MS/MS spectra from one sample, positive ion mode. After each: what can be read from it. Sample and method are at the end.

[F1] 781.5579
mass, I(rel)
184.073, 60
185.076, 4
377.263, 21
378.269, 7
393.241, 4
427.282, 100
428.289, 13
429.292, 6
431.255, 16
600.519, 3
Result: Tentatively the lipid PC 36:5 (C44H78NO8P, [M+H]+). What was isolated is the M+1 isotope of that ion. Observed at 7.8 min.

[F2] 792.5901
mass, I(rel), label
117.090, 6, C6H13O2+
157.118, 7, 
175.127, 6, 
184.051, 9, 
184.075, 100, C12H10NO+
185.080, 15, 
233.184, 10, 
572.527, 6, 
600.443, 6, 
605.549, 6, C39H73O4+
Result: Probably PC O-38:6, C46H82NO7P, as [M+H]+. Observed at 9.9 min.

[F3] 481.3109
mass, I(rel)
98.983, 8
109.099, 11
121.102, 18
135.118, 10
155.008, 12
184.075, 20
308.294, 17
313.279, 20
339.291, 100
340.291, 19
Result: Ion formula C23H47NO7P+; adduct and structure open. What was isolated is the M+1 isotope of that ion. Observed at 6.6 min.

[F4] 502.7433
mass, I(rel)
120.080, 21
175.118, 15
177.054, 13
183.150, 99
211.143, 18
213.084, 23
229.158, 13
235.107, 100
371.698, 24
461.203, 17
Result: By mass alone: 120.080 C8H10N+. Often a marker: 120.080 (phenylalanine immonium); isomers are possible. Observed at 3.4 min.

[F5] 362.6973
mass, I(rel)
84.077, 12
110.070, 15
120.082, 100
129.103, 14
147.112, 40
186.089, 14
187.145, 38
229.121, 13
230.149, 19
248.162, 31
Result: By mass alone: 147.112 C6H15N2O2+. Observed at 3.2 min.

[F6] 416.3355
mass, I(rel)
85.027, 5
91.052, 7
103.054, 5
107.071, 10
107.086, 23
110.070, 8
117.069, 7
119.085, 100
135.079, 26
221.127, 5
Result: By mass alone: 119.085 C9H11+, 117.069 C9H9+, 110.070 C5H8N3+, 103.054 C8H7+. Ranked ion formulas (unconfirmed): C23H46NO5+, score 0.09. Observed at 6.0 min.

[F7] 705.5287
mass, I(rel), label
169.032, 3, 
184.071, 15, 
339.275, 3, 
347.252, 3, 
351.252, 75, C21H35O4+
352.247, 9, 
353.269, 4, 
377.266, 100, C23H37O4+
378.268, 23, 
703.471, 3, 
Result: Tentative composition C42H73O8+. This ion alone may not settle the call. Observed at 7.7 min.

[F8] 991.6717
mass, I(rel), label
184.074, 100, 
313.273, 14, C19H37O3+
436.289, 13, 
454.254, 6, 
454.292, 13, C21H45NO7P+
496.337, 80, C24H51NO7P+
497.339, 29, 
498.349, 6, 
507.271, 9, 
991.665, 9, precursor
Result: Ion formula C48H101N2O14P2+; adduct and structure open. Class: Glycerophospholipids. Observed at 6.6 min.

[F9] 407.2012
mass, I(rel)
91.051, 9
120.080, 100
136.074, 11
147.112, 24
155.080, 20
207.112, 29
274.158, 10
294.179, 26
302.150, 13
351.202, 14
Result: By mass alone: 120.080 C8H10N+. Often a marker: 120.080 (phenylalanine immonium); isomers are possible. Observed at 3.9 min.

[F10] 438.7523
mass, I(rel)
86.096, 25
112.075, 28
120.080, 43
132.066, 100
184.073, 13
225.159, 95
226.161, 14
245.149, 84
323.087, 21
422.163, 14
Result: By mass alone: 120.080 C8H10N+, 112.075 C6H10NO+, 86.096 C5H12N+. Often a marker: 120.080 (phenylalanine immonium); isomers are possible. Observed at 3.5 min.

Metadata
Sample origin: Mus musculus
Instrument: maXis
Health: healthy
Treatment: gavage of Taurocholic acid
Background: antibiotic treated (ampicillin, vancomycin, neomycin, metronidazole)
Extract: methanol-water (7:3)
Method: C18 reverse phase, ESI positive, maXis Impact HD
Material: colon
Data set: Antibiotic Mice All Tissue
Repository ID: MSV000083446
